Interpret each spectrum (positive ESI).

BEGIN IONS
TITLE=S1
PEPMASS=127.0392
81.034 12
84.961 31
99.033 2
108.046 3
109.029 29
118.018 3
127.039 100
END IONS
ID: Ion formula probably C6H7O3+. This scan alone may not settle the call. Eluted at 98 s.

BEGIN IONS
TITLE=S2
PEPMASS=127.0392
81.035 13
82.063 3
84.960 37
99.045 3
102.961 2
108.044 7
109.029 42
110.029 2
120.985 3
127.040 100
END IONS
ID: Composition C6H7O3+; not identified further. This scan alone may not settle the call. Eluted at 99 s.

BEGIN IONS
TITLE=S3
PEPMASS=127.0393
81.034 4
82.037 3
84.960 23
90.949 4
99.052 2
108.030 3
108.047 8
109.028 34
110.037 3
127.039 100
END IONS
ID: Composition C6H7O3+; not identified further. This scan alone may not settle the call. Eluted at 100 s.
Peak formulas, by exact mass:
  81.034 = C5H5O+
  109.028 = C6H5O2+
  127.039 = C6H7O3+ (precursor)

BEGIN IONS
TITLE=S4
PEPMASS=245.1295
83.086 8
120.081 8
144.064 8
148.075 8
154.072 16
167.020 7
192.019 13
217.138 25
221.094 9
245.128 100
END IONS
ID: Ion formula probably C14H17N2O2+. This scan alone may not settle the call. Eluted at 103 s.

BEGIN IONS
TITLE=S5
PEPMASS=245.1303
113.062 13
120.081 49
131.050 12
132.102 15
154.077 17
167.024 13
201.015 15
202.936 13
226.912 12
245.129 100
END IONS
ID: Composition C14H17N2O2+; not identified further. This scan alone may not settle the call. Eluted at 104 s.

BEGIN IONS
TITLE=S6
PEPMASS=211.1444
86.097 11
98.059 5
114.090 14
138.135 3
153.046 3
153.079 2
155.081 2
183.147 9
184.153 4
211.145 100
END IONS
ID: Composition C11H19N2O2+; not identified further. This scan alone may not settle the call. Eluted at 105 s.

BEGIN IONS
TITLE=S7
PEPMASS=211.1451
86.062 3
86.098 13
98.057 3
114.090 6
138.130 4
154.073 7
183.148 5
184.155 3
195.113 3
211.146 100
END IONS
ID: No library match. No formula scored well. Eluted at 105 s.

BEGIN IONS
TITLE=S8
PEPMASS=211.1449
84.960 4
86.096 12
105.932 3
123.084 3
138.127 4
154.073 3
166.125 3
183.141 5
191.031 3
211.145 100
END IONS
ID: Ion C11H19N2O2+, likely [M+H]+ of C11H18N2O2; structure open. Eluted at 106 s.

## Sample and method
MS platform: maXis
Method: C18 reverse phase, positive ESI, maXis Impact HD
Run type: blank
Project: HMP cultures full set
